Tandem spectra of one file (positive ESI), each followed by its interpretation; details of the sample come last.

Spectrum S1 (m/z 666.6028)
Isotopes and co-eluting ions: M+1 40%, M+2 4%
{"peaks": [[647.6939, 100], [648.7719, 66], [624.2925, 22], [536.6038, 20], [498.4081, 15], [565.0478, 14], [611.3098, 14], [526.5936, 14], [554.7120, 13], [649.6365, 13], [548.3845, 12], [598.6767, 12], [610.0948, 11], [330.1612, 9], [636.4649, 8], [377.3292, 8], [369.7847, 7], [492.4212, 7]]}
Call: Ion formula probably C41H80NO5+. A better scan would help confirm this. Much of the strong signal is not assigned to this ion. Elutes at 102.9 min. Collision energy 35.

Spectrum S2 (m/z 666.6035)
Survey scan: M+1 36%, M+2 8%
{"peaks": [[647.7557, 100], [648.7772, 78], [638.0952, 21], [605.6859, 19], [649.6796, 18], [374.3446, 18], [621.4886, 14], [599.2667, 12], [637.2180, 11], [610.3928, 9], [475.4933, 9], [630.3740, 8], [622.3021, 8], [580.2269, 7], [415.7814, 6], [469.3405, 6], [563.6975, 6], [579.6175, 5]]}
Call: Ion formula probably C41H80NO5+. A better scan would help confirm this. Much of the strong signal is not assigned to this ion. Elutes at 103.0 min. Collision energy 35.

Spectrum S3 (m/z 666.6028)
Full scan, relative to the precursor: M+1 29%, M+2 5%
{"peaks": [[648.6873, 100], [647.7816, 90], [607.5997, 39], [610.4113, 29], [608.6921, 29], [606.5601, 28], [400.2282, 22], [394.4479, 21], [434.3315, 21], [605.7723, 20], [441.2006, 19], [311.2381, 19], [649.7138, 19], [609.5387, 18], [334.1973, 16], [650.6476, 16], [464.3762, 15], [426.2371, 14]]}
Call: Ion formula probably C41H80NO5+. A better scan would help confirm this. Much of the strong signal is not assigned to this ion. Elutes at 103.0 min. Collision energy 35.

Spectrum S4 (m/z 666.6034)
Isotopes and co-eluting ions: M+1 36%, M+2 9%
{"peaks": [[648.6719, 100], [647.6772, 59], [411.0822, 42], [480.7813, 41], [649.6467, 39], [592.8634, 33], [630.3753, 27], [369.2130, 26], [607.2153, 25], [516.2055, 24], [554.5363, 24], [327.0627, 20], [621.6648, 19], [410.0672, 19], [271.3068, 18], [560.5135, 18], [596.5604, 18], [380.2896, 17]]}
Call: Ion formula probably C41H80NO5+. A better scan would help confirm this. Much of the strong signal is not assigned to this ion. Elutes at 103.0 min. Collision energy 35.

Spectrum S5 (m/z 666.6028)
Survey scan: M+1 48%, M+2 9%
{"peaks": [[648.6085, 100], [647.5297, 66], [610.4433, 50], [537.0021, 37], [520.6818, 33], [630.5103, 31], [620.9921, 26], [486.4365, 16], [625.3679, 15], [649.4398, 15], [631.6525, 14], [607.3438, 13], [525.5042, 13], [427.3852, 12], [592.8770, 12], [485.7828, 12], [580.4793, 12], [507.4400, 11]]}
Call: Ion formula probably C41H80NO5+. A better scan would help confirm this. Much of the strong signal is not assigned to this ion. Elutes at 103.1 min. Collision energy 35.

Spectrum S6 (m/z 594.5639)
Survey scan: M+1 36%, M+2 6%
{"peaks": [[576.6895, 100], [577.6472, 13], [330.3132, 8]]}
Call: Likely inorganic or metal-containing ion. A better scan would help confirm this. (p = 0.78). Elutes at 104.8 min. Collision energy 35.

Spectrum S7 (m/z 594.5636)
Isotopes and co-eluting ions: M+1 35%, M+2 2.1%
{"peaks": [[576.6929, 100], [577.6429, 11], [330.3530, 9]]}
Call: Likely inorganic or metal-containing ion. A better scan would help confirm this. (p = 0.78). Elutes at 104.9 min. Collision energy 35.

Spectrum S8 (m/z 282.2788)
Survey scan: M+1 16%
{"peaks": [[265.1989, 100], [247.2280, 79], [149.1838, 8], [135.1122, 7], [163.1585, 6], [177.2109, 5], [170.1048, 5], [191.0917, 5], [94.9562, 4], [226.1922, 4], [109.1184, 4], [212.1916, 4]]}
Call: Ion formula probably C18H36NO+. Much of the strong signal is not assigned to this ion. Elutes at 104.9 min. Collision energy 35.

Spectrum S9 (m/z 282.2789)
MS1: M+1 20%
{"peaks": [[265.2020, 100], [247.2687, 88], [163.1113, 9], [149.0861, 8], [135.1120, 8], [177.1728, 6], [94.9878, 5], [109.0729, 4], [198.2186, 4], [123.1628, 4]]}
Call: Ion formula probably C18H36NO+. Much of the strong signal is not assigned to this ion. Elutes at 104.9 min. Collision energy 35.

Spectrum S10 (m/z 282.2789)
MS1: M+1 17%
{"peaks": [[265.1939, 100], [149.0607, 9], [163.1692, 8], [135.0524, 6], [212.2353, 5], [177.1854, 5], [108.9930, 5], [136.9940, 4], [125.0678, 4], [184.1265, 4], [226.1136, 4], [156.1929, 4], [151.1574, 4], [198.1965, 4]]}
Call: Ion formula probably C18H36NO+. Much of the strong signal is not assigned to this ion. Elutes at 104.9 min. Collision energy 35.

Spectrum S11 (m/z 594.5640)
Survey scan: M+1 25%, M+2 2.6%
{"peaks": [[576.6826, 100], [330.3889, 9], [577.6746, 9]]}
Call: Likely inorganic or metal-containing ion. A better scan would help confirm this. (p = 0.78). Elutes at 104.9 min. Collision energy 35.

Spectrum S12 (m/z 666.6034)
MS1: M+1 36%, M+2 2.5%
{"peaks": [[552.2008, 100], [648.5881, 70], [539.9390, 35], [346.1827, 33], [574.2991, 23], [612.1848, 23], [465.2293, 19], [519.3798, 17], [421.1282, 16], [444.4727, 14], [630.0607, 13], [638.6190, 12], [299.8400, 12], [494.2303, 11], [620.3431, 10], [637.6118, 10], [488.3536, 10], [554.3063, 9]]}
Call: Ion formula probably C41H80NO5+. A better scan would help confirm this. Much of the strong signal is not assigned to this ion. Elutes at 105.1 min. Collision energy 35.

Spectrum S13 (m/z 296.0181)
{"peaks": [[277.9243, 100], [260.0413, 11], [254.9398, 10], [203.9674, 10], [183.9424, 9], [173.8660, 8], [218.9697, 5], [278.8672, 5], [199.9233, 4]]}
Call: Likely inorganic or metal-containing ion. (p = 0.65). Elutes at 105.3 min. Collision energy 35.

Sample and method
Listed for the study as a whole: Petroselinum crispum, blank sample
Mass spectrometer: LTQ-FT (Thermo Fisher Scientific)
This injection: tissue: shoot; cultivar: Paramount; treatment: cultivation shelf grown, 34S labeled; organism: Petroselinum crispum
Data set: LC-MS analysis of parsley
